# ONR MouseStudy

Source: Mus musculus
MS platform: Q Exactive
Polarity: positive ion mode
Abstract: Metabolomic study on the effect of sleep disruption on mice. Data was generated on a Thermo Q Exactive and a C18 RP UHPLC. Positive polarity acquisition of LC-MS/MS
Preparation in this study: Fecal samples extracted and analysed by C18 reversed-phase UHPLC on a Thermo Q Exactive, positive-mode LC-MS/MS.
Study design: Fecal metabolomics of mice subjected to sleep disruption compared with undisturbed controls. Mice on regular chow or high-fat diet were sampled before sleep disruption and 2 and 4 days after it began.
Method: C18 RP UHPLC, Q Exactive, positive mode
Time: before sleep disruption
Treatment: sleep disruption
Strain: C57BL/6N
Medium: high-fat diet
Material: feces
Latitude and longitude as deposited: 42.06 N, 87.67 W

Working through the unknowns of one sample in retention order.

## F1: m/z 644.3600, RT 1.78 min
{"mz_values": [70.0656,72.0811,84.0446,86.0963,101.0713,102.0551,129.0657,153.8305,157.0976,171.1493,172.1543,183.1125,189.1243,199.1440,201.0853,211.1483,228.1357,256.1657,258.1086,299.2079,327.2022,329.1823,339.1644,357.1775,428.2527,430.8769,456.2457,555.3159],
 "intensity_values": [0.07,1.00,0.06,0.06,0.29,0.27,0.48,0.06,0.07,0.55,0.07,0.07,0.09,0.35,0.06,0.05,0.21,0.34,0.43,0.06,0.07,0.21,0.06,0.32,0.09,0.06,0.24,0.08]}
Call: Likely formula C28H49N7O10 ([M+H]+, ion C28H50N7O10+). Likely class: Carboxylic acids and derivatives. Estimated probability 0.89.
Ranked candidates for C28H49N7O10 [M+H]+: CC(NC(=O)C(NC(=O)C(CCC(=O)O)NC(=O)C(C)NC(=O)CNC(=O)C(NC(=O)C(N)C(C)C)C(C)C)C(C)C)C(=O)O (in silico) (10%) | other (90%)
Fragment ions: 70.0656 = C4H8N+ | 72.0811 = C4H10N+ | 84.0446 = C4H6NO+ | 86.0963 = C5H12N+ | 101.0713 = C4H9N2O+ | 102.0551 = C4H8NO2+ | 129.0657 = C5H9N2O2+ | 157.0976 = C7H13N2O2+ | 171.1493 = C9H19N2O+ | 183.1125 = C9H15N2O2+ | 189.1243 = C8H17N2O3+ | 199.1440 = C10H19N2O2+ | 211.1483 = C16H19+ | 256.1657 = C12H22N3O3+ | 299.2079 = C14H27N4O3+ | 456.2457 = C20H34N5O7+ | 555.3159 = C25H43N6O8+ (loss of C3H7NO2)

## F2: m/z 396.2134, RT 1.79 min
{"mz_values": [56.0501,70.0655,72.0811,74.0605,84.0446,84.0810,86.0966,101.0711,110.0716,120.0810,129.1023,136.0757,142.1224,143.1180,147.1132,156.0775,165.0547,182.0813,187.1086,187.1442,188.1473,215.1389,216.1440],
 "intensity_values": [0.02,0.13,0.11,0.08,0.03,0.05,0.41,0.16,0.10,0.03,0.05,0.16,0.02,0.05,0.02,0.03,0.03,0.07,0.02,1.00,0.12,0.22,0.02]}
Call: Likely formula C19H29N3O6 ([M+H]+, ion C19H30N3O6+). Likely class: Polypeptides. Estimated probability 1.00.
Ranked candidates for C19H29N3O6 [M+H]+: Thr-Leu-Tyr, CC(C)CC(NC(=O)C(N)C(C)O)C(=O)NC(Cc1ccc(O)cc1)C(=O)O (27%) | Thr-Ile-Tyr, CCC(C)C(NC(=O)C(N)C(C)O)C(=O)NC(Cc1ccc(O)cc1)C(=O)O (11%) | other (62%)
Fragment ions: 70.0655 = C4H8N+ | 72.0811 = C4H10N+ | 74.0605 = C3H8NO+ | 84.0810 = C5H10N+ | 86.0966 = C5H12N+ | 101.0711 = C4H9N2O+ | 110.0716 = C5H8N3+ | 129.1023 = C6H13N2O+ | 136.0757 = C8H10NO+ | 143.1180 = C7H15N2O+ | 182.0813 = C9H12NO3+ | 187.1442 = C9H19N2O2+ | 215.1389 = C10H19N2O3+

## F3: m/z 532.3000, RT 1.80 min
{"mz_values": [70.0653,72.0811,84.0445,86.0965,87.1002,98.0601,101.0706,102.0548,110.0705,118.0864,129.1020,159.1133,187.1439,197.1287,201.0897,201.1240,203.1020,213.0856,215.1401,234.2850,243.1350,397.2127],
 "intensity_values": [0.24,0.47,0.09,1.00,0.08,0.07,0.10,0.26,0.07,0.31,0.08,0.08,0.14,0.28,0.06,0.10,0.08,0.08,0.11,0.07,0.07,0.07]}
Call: Low-mass fragments fit 118.0864 C5H12NO2+, 110.0705 C5H8N3+, 102.0548 C4H8NO2+, 101.0706 C4H9N2O+, 86.0965 C5H12N+, 84.0445 C4H6NO+, 72.0811 C4H10N+, 70.0653 C4H8N+. Commonly read as 86.0965 (leucine or isoleucine immonium), 70.0653 (proline immonium), though other structures fit. No formula scored well. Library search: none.

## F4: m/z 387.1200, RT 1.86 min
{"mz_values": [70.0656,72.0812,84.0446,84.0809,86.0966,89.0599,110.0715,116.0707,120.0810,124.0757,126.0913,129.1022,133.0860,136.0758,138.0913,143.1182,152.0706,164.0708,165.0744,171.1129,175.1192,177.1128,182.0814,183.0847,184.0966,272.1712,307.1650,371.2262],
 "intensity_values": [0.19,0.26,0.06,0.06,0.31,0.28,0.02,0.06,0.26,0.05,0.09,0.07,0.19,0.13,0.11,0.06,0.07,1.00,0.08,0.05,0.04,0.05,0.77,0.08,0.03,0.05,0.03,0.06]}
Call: Low-mass fragments fit 143.1182 C7H15N2O+, 120.0810 C8H10N+, 116.0707 C5H10NO2+, 89.0599 C4H9O2+, 86.0966 C5H12N+, 84.0809 C5H10N+, 84.0446 C4H6NO+, 72.0812 C4H10N+, 70.0656 C4H8N+. Commonly read as 120.0810 (phenylalanine immonium), 89.0599 (polyethylene glycol unit), 86.0966 (leucine or isoleucine immonium), though other structures fit. No formula scored well. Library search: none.

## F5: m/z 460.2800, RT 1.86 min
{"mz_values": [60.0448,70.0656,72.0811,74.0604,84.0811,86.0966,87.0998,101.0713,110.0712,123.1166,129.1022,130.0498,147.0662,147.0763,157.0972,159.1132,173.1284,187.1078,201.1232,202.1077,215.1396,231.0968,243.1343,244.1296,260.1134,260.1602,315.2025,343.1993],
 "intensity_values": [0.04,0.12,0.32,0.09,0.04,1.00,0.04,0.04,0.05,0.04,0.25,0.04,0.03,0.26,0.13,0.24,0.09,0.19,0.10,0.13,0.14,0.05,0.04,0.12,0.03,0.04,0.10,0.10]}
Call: Low-mass fragments fit 147.0763 C5H11N2O3+, 110.0712 C5H8N3+, 86.0966 C5H12N+, 74.0604 C3H8NO+, 72.0811 C4H10N+, 70.0656 C4H8N+. Commonly read as 86.0966 (leucine or isoleucine immonium), though other structures fit. Candidate ion formulas, none certain: C25H38N3O5+ (96% of fragment height). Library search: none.

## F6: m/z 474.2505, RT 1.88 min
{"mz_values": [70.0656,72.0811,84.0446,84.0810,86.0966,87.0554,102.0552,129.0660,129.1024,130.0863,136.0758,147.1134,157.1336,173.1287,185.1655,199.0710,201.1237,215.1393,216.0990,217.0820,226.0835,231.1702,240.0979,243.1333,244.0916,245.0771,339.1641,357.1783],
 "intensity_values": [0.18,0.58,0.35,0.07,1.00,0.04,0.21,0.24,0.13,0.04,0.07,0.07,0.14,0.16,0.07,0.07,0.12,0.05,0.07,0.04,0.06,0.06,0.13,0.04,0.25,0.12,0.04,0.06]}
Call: Low-mass fragments fit 129.0660 C5H9N2O2+, 102.0552 C4H8NO2+, 86.0966 C5H12N+, 84.0810 C5H10N+, 84.0446 C4H6NO+, 72.0811 C4H10N+, 70.0656 C4H8N+. Commonly read as 86.0966 (leucine or isoleucine immonium), 84.0446 (glutamate or glutamine fragment), 70.0656 (proline immonium), though other structures fit. No formula scored well. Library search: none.

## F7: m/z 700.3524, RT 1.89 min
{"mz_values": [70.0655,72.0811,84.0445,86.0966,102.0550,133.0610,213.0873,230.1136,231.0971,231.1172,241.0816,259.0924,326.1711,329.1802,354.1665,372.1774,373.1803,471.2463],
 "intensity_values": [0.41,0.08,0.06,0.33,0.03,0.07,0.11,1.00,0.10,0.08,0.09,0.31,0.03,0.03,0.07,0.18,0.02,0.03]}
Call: Tentatively CCC(C)C(NC(=O)C(CCC(=O)O)NC(=O)C(N)CCC(=O)O)C(=O)NC(C(=O)N1CCCC1C(=O)NC(CC(N)=O)C(=O)O)C(C)C or a related isomer (C30H49N7O12, [M+H]+). Likely class: Carboxylic acids and derivatives. Estimated probability 0.53.
Ranked candidates for C30H49N7O12 [M+H]+: CCC(C)C(NC(=O)C(CCC(=O)O)NC(=O)C(N)CCC(=O)O)C(=O)NC(C(=O)N1CCCC1C(=O)NC(CC(N)=O)C(=O)O)C(C)C (53%) | other (47%)
Fragment ions: 70.0655 = C4H8N+ | 72.0811 = C4H10N+ | 84.0445 = C4H6NO+ | 86.0966 = C5H12N+ | 133.0610 = C4H9N2O3+ | 231.0971 = C9H15N2O5+ | 241.0816 = C10H13N2O5+

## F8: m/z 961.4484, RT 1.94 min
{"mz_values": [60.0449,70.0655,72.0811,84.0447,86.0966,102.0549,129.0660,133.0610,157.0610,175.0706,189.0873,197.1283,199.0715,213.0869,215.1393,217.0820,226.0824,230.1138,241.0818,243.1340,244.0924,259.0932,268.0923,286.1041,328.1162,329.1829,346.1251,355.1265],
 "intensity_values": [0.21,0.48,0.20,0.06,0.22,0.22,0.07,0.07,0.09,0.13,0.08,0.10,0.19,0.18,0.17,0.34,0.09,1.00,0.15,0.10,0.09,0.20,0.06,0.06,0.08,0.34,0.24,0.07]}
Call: Tentatively CCC(C)C(NC(=O)C(CCC(=O)O)NC(=O)C(CCC(=O)O)NC(=O)C(CO)NC(=O)C(CO)NC(=O)C(N)CO)C(=O)NC(C(=O)N1CCCC1C(=O)NC(CC(N)=O)C(=O)O)C(C)C or a related isomer (C39H64N10O18, [M+H]+). Likely class: Carboxylic acids and derivatives. Estimated probability 0.52.
Ranked candidates for C39H64N10O18 [M+H]+: CCC(C)C(NC(=O)C(CCC(=O)O)NC(=O)C(CCC(=O)O)NC(=O)C(CO)NC(=O)C(CO)NC(=O)C(N)CO)C(=O)NC(C(=O)N1CCCC1C(=O)NC(CC(N)=O)C(=O)O)C(C)C (12%) | CC(C)CC(NC(=O)C(CCC(=O)O)NC(=O)C(CCC(=O)O)NC(=O)C(CO)NC(=O)C(CO)NC(=O)C(N)CO)C(=O)NC(C(=O)N1CCCC1C(=O)NC(CC(N)=O)C(=O)O)C(C)C (in silico) (3%) | other (85%)
Fragment ions: 60.0449 = C2H6NO+ | 70.0655 = C4H8N+ | 72.0811 = C4H10N+ | 84.0447 = C4H6NO+ | 86.0966 = C5H12N+ | 102.0549 = C4H8NO2+ | 129.0660 = C5H9N2O2+ | 133.0610 = C4H9N2O3+ | 157.0610 = C6H9N2O3+ | 175.0706 = C6H11N2O4+ | 189.0873 = C7H13N2O4+ | 197.1283 = C10H17N2O2+ | 199.0715 = C8H11N2O4+ | 213.0869 = C9H13N2O4+ | 215.1393 = C10H19N2O3+ | 217.0820 = C8H13N2O5+ | 241.0818 = C10H13N2O5+ | 244.0924 = C9H14N3O5+ | 268.0923 = C11H14N3O5+

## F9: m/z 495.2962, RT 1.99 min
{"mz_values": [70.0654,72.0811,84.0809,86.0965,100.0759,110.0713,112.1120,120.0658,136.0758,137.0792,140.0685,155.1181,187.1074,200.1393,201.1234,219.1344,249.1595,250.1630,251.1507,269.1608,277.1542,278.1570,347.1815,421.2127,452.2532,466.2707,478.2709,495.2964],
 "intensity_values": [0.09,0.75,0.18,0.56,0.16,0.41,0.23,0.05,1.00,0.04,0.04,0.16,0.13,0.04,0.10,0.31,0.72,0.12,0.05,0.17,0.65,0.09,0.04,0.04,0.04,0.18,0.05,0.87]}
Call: Likely formula C28H38N4O4 ([M+H]+, ion C28H39N4O4+). A better scan would help confirm this. Estimated probability 0.73.
Ranked candidates for C28H38N4O4 [M+H]+: O=C1CC2NCCCNCCCCN(CCCN1)C(=O)CCc1ccc(O)c(c1)Oc1ccc2cc1 (in silico) (12%) | other (88%)
Fragment ions: 70.0654 = C4H8N+ | 72.0811 = C4H10N+ | 84.0809 = C5H10N+ | 86.0965 = C5H12N+ | 100.0759 = C5H10NO+ | 110.0713 = C5H8N3+ | 112.1120 = C7H14N+ | 120.0658 = C4H10NO3+ | 136.0758 = C8H10NO+ | 155.1181 = C8H15N2O+ | 187.1074 = C8H15N2O3+ | 201.1234 = C9H17N2O3+ | 219.1344 = C9H19N2O4+ | 249.1595 = C14H21N2O2+ | 251.1507 = C12H19N4O2+ | 269.1608 = C12H21N4O3+ | 277.1542 = C15H21N2O3+ | 421.2127 = C25H29N2O4+ (loss of C3H10N2) | 452.2532 = C26H34N3O4+ (loss of C2H5N) | 466.2707 = C27H36N3O4+ (loss of CH3N) | 478.2709 = C28H36N3O4+ (loss of NH3) | 495.2964 = C28H39N4O4+ (precursor)

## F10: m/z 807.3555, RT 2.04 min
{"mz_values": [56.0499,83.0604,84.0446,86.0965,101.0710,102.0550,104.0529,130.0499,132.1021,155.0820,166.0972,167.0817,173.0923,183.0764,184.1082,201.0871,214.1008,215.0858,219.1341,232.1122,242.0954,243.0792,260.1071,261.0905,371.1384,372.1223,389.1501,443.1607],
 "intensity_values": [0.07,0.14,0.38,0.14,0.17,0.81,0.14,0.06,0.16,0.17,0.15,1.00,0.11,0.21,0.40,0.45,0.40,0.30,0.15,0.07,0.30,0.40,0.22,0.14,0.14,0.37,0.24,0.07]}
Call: Likely formula C32H54N8O14S ([M+H]+, ion C32H55N8O14S+). Estimated probability 0.81.
Fragment ions: 56.0499 = C3H6N+ | 83.0604 = C4H7N2+ | 84.0446 = C4H6NO+ | 86.0965 = C5H12N+ | 101.0710 = C4H9N2O+ | 102.0550 = C4H8NO2+ | 104.0529 = C4H10NS+ | 130.0499 = C5H8NO3+ | 132.1021 = C6H14NO2+ | 155.0820 = C7H11N2O2+ | 166.0972 = C8H12N3O+ | 173.0923 = C7H13N2O3+ | 184.1082 = C8H14N3O2+ | 214.1008 = C9H16N3OS+

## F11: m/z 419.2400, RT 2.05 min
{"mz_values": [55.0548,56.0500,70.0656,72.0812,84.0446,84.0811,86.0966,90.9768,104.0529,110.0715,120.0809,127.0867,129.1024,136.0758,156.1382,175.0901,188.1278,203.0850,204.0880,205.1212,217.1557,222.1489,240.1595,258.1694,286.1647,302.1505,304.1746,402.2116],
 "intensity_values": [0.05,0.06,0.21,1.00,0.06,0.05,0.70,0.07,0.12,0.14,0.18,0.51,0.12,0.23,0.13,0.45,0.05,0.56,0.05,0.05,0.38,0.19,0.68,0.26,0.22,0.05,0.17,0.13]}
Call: Low-mass fragments fit 120.0809 C8H10N+, 86.0966 C5H12N+, 84.0446 C4H6NO+, 72.0812 C4H10N+, 70.0656 C4H8N+, 56.0500 C3H6N+. Commonly read as 120.0809 (phenylalanine immonium), 86.0966 (leucine or isoleucine immonium), 70.0656 (proline immonium), though other structures fit. Candidate ion formulas, none certain: C19H35N2O8+ (84% of fragment height). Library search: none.

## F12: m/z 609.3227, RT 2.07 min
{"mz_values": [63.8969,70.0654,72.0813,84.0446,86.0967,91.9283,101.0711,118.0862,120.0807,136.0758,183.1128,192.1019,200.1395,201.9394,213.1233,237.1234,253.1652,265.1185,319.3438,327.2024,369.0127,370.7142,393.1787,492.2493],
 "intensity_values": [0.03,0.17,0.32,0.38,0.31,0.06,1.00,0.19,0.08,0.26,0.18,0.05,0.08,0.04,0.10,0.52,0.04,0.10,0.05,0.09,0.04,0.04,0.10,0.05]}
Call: Low-mass fragments fit 120.0807 C8H10N+, 118.0862 C5H12NO2+, 101.0711 C4H9N2O+, 86.0967 C5H12N+, 84.0446 C4H6NO+, 72.0813 C4H10N+, 70.0654 C4H8N+. Commonly read as 86.0967 (leucine or isoleucine immonium), 84.0446 (glutamate or glutamine fragment), 70.0654 (proline immonium), though other structures fit. No formula scored well. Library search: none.

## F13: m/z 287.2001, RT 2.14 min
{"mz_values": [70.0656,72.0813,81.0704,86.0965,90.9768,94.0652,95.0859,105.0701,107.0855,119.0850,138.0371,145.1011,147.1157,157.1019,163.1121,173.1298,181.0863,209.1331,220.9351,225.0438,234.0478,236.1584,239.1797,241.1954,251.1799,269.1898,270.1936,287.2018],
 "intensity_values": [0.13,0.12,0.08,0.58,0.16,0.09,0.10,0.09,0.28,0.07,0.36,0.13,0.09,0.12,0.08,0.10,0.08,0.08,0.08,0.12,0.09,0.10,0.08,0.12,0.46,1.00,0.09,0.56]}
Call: Mass differences fit H2O to 269.1898, 2 H2O to 251.1799, CH2O2 to 241.1954. Low-mass fragments fit 163.1121 C11H15O+, 157.1019 C12H13+, 145.1011 C11H13+, 119.0850 C9H11+, 107.0855 C8H11+, 105.0701 C8H9+, 95.0859 C7H11+, 94.0652 C6H8N+, 86.0965 C5H12N+, 81.0704 C6H9+, 72.0813 C4H10N+, 70.0656 C4H8N+. Commonly read as 86.0965 (leucine or isoleucine immonium), though other structures fit. No formula scored well. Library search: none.

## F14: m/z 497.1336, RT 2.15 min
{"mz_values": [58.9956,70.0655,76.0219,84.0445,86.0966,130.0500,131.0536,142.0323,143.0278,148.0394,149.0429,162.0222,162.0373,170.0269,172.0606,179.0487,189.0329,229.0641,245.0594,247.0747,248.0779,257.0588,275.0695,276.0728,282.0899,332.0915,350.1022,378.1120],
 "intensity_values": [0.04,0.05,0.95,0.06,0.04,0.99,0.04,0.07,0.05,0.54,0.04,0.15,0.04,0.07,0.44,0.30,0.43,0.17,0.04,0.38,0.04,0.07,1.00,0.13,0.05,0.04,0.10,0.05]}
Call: Likely formula C20H24N4O9S ([M+H]+, ion C20H25N4O9S+). Likely class: Carboxylic acids and derivatives. Estimated probability 0.80.
Fragment ions: 58.9956 = C2H3S+ | 70.0655 = C4H8N+ | 76.0219 = C2H6NS+ | 84.0445 = C4H6NO+ | 86.0966 = C5H12N+ | 130.0500 = C5H8NO3+ | 142.0323 = C6H8NOS+ | 143.0278 = C5H7N2OS+ | 148.0394 = C8H6NO2+ | 162.0222 = C5H8NO3S+ | 162.0373 = C9H8NS+ | 170.0269 = C7H8NO2S+ | 172.0606 = C7H10NO4+ | 282.0899 = C12H16N3O3S+ | 332.0915 = C12H18N3O6S+ | 350.1022 = C12H20N3O7S+ | 378.1120 = C17H20N3O5S+

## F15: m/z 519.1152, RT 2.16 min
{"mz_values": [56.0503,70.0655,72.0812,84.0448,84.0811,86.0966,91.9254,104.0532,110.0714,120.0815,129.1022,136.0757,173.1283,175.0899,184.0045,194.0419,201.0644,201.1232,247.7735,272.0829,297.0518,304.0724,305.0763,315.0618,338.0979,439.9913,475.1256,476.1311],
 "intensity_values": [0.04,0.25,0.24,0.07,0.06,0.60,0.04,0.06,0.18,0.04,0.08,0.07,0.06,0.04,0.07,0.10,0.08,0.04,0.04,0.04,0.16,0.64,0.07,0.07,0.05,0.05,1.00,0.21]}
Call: Tentative composition C20H24N4NaO9S+. Estimated probability 0.51.
Fragment ions: 70.0655 = C4H8N+ | 72.0812 = C4H10N+ | 84.0448 = C4H6NO+ | 84.0811 = C5H10N+ | 86.0966 = C5H12N+ | 104.0532 = C4H10NS+ | 110.0714 = C5H8N3+ | 120.0815 = C8H10N+ | 129.1022 = C6H13N2O+ | 136.0757 = C8H10NO+ | 173.1283 = C8H17N2O2+ | 175.0899 = C7H15N2OS+ | 184.0045 = C5H7NNaO3S+ | 201.1232 = C9H17N2O3+ | 475.1256 = C19H24N4NaO7S+ (loss of CO2)

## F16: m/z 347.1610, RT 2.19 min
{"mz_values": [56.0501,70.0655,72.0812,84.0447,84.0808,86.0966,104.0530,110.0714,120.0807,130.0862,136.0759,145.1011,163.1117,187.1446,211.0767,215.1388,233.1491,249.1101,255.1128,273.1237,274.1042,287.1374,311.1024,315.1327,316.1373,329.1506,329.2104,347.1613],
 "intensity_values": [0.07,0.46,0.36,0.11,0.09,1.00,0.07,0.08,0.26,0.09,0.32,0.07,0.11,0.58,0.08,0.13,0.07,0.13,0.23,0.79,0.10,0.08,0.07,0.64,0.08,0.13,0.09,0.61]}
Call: Mass differences fit H2O to 329.1506. Candidate ion formulas, none certain: C18H23N2O5+ (87% of fragment height). If right, neutral C18H22N2O5, [M+H]+. Assuming C18H23N2O5+: fragments: 329.1506 C18H21N2O4+, 315.1327 C17H19N2O4+, 273.1237 C15H17N2O3+, 255.1128 C15H15N2O2+, 215.1388 C10H19N2O3+, 211.0767 C14H11O2+, 163.1117 C11H15O+, 145.1011 C11H13+, 136.0759 C8H10NO+, 130.0862 C6H12NO2+, 120.0807 C8H10N+, 86.0966 C5H12N+, 84.0808 C5H10N+, 84.0447 C4H6NO+, 72.0812 C4H10N+, 70.0655 C4H8N+, 56.0501 C3H6N+. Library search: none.

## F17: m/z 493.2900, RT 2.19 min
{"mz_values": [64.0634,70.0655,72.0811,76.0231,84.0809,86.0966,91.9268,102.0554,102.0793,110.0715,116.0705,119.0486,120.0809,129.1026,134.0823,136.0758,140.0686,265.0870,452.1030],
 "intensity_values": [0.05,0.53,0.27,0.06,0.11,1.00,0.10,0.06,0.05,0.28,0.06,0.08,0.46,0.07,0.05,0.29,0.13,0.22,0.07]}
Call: Low-mass fragments fit 129.1026 C6H13N2O+, 120.0809 C8H10N+, 116.0705 C5H10NO2+, 102.0554 C4H8NO2+, 86.0966 C5H12N+, 84.0809 C5H10N+, 72.0811 C4H10N+, 70.0655 C4H8N+. Commonly read as 120.0809 (phenylalanine immonium), 86.0966 (leucine or isoleucine immonium), 70.0655 (proline immonium), though other structures fit. No formula scored well. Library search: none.

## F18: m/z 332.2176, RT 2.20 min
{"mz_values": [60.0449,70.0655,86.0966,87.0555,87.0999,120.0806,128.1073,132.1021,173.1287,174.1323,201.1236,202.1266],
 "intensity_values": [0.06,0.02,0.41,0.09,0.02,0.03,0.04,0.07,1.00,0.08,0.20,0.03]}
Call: Tentatively Ser-Ile-Leu, CCC(C)C(NC(=O)C(N)CO)C(=O)NC(CC(C)C)C(=O)O or a related isomer (C15H29N3O5, [M+H]+). Likely class: Carboxylic acids and derivatives. Estimated probability 0.51.
Ranked candidates for C15H29N3O5 [M+H]+: Ser-Ile-Ile, CCC(C)C(NC(=O)C(NC(=O)C(N)CO)C(C)CC)C(=O)O (16%) | Ser-Ile-Leu, CCC(C)C(NC(=O)C(N)CO)C(=O)NC(CC(C)C)C(=O)O (10%) | Ser-Leu-Leu, CC(C)CC(NC(=O)C(CC(C)C)NC(=O)C(N)CO)C(=O)O (4%) | Ser-Leu-Ile, CCC(C)C(NC(=O)C(CC(C)C)NC(=O)C(N)CO)C(=O)O (4%) | other (66%)
Fragment ions: 60.0449 = C2H6NO+ | 86.0966 = C5H12N+ | 87.0555 = C3H7N2O+ | 128.1073 = C7H14NO+ | 132.1021 = C6H14NO2+ | 173.1287 = C8H17N2O2+ | 201.1236 = C9H17N2O3+

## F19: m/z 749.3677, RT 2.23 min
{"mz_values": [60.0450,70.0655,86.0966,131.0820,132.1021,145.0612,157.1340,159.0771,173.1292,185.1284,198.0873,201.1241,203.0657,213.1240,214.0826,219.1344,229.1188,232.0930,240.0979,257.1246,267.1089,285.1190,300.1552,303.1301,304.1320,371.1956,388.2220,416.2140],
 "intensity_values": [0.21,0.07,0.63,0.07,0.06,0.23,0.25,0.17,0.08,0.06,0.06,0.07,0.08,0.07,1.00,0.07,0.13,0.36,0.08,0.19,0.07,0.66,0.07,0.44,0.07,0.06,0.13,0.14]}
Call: Tentative composition C30H53N8O14+. Estimated probability 0.61.
Fragment ions: 60.0450 = C2H6NO+ | 70.0655 = C4H8N+ | 86.0966 = C5H12N+ | 131.0820 = C5H11N2O2+ | 132.1021 = C6H14NO2+ | 145.0612 = C5H9N2O3+ | 157.1340 = C8H17N2O+ | 159.0771 = C6H11N2O3+ | 173.1292 = C8H17N2O2+ | 185.1284 = C9H17N2O2+ | 198.0873 = C8H12N3O3+ | 201.1241 = C9H17N2O3+ | 203.0657 = C7H11N2O5+ | 213.1240 = C10H17N2O3+ | 240.0979 = C10H14N3O4+ | 388.2220 = C21H30N3O4+
